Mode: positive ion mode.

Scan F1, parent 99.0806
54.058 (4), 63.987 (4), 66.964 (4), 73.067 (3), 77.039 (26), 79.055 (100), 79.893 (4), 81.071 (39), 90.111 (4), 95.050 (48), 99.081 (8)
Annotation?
Likely formula C6H10O ([M+H]+, ion C6H11O+). tR 4.6 min.

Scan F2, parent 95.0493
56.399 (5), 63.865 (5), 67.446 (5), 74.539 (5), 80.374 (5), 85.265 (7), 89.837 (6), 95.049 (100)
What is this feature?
Tentative composition C6H7O+. May be an in-source fragment. tR 3.4 min.

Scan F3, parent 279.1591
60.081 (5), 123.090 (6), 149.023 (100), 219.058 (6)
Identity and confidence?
Likely formula C16H22O4 ([M+H]+, ion C16H23O4+). Likely class: Benzene and substituted derivatives. tR 4.1 min.
Structure candidates for C16H22O4 [M+H]+, most likely first: Dibutyl phthalate, CCCCOC(=O)c1ccccc1C(=O)OCCCC 27%; Octyl hydrogen phthalate, CCCCCCCCOC(=O)c1ccccc1C(=O)O 6%; Diisobutyl phthalate, CC(C)COC(=O)c1ccccc1C(=O)OCC(C)C 5%; not listed 62%
Assigned peaks: 149.023 C8H5O3+ (C8H18O lost)

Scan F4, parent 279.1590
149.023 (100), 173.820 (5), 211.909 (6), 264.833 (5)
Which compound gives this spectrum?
Likely formula C16H22O4 ([M+H]+, ion C16H23O4+). Likely class: Benzene and substituted derivatives. tR 4.8 min.
Structure candidates for C16H22O4 [M+H]+, most likely first: Dibutyl phthalate, CCCCOC(=O)c1ccccc1C(=O)OCCCC 27%; Octyl hydrogen phthalate, CCCCCCCCOC(=O)c1ccccc1C(=O)O 5%; Diisobutyl phthalate, CC(C)COC(=O)c1ccccc1C(=O)OCC(C)C 5%; not listed 63%
Assigned peaks: 149.023 C8H5O3+ (C8H18O lost)

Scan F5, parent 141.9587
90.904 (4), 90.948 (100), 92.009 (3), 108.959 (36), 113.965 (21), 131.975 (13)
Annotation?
Reads as inorganic or metal-containing ion. tR 2.1 min.

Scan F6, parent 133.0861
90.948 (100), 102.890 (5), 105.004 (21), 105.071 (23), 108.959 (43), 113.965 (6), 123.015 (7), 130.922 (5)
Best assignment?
Likely formula C6H12O3 ([M+H]+, ion C6H13O3+). Much of the strong signal is not assigned to this ion. tR 3.1 min.

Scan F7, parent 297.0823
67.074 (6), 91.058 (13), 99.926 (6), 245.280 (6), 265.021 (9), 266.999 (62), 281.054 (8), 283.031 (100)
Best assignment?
Likely iron adduct ion: FeC10H25O4S+. tR 2.9 min.

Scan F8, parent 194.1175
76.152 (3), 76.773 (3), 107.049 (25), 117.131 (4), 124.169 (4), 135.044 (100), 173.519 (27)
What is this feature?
Ion formula C11H16NO2+; adduct and structure open. tR 3.7 min.
Assigned peaks: 135.044 C8H7O2+ (C3H9N lost); 107.049 C7H7O+ (C4H9NO lost)

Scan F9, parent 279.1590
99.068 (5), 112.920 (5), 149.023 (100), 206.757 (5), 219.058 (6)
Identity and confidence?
Likely formula C16H22O4 ([M+H]+, ion C16H23O4+). Likely class: Benzene and substituted derivatives. tR 3.7 min.
Structure candidates for C16H22O4 [M+H]+, most likely first: Dibutyl phthalate, CCCCOC(=O)c1ccccc1C(=O)OCCCC 27%; Octyl hydrogen phthalate, CCCCCCCCOC(=O)c1ccccc1C(=O)O 5%; Diisobutyl phthalate, CC(C)COC(=O)c1ccccc1C(=O)OCC(C)C 5%; not listed 63%
Assigned peaks: 149.023 C8H5O3+ (C8H18O lost)

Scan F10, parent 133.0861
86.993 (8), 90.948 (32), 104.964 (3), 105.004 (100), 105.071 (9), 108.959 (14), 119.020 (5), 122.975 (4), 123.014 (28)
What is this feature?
Tentative composition C6H13O3+. Much of the strong signal is not assigned to this ion. tR 4.3 min.

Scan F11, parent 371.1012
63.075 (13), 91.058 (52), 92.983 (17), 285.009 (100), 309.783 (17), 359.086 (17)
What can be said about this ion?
Reads as siloxane background ion. A better scan would help confirm this. tR 4.6 min.

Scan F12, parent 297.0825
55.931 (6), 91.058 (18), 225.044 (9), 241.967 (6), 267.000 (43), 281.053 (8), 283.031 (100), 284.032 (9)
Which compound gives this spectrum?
Likely iron adduct ion: FeC10H25O4S+. tR 3.4 min.

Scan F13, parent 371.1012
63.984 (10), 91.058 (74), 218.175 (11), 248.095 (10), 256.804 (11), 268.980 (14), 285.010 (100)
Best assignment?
Reads as siloxane background ion. tR 2.1 min.

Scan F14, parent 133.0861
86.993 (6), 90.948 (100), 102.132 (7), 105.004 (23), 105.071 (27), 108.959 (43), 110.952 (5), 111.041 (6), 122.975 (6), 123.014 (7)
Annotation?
Likely formula C6H12O3 ([M+H]+, ion C6H13O3+). Much of the strong signal is not assigned to this ion. tR 2.0 min.

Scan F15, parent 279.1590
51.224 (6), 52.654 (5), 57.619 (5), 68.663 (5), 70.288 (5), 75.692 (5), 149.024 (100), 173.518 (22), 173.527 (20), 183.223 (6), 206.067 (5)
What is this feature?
Likely formula C16H22O4 ([M+H]+, ion C16H23O4+). Likely class: Benzene and substituted derivatives. tR 4.4 min.
Structure candidates for C16H22O4 [M+H]+, most likely first: Dibutyl phthalate, CCCCOC(=O)c1ccccc1C(=O)OCCCC 27%; Diisobutyl phthalate, CC(C)COC(=O)c1ccccc1C(=O)OCC(C)C 6%; Octyl hydrogen phthalate, CCCCCCCCOC(=O)c1ccccc1C(=O)O 5%; not listed 62%
Assigned peaks: 149.024 C8H5O3+ (C8H18O lost)

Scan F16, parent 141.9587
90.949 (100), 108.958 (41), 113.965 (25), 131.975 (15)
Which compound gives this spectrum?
Reads as inorganic or metal-containing ion. tR 2.6 min.

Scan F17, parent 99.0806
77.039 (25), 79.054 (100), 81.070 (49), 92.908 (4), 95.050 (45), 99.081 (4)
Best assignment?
Likely formula C6H10O ([M+H]+, ion C6H11O+). tR 3.3 min.

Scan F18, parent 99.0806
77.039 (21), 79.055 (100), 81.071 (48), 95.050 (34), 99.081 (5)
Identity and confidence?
Likely formula C6H10O ([M+H]+, ion C6H11O+). tR 2.4 min.

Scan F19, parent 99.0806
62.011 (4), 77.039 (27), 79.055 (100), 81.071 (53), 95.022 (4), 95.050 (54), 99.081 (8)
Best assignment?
Likely formula C6H10O ([M+H]+, ion C6H11O+). tR 2.8 min.

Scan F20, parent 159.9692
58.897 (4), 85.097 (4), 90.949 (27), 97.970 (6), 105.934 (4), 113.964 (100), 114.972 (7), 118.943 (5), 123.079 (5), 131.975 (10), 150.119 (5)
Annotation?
Reads as inorganic or metal-containing ion. tR 2.4 min.

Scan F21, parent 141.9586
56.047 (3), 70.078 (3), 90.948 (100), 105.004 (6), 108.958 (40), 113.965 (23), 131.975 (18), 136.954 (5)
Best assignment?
Reads as inorganic or metal-containing ion. tR 3.6 min.

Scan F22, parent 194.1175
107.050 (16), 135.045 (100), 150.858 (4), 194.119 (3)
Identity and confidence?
Ion formula C11H16NO2+; adduct and structure open. A better scan would help confirm this. tR 4.1 min.
Assigned peaks: 194.119 precursor; 135.045 C8H7O2+ (C3H9N lost); 107.050 C7H7O+ (C4H9NO lost)

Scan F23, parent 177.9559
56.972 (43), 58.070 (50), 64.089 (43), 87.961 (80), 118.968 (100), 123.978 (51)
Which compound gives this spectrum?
Reads as inorganic or metal-containing ion. tR 4.2 min.

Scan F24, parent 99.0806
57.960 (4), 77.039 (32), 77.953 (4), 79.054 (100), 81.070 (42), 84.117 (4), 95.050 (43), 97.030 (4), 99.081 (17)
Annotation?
Likely formula C6H10O ([M+H]+, ion C6H11O+). tR 3.8 min.

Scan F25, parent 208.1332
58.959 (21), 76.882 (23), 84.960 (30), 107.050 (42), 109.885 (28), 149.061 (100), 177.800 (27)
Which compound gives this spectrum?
Tentative composition C12H18NO2+. tR 4.4 min.
Assigned peaks: 149.061 C9H9O2+ (C3H9N lost); 107.050 C7H7O+ (C5H11NO lost)

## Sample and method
MS platform: Thermo Fusion
Sample: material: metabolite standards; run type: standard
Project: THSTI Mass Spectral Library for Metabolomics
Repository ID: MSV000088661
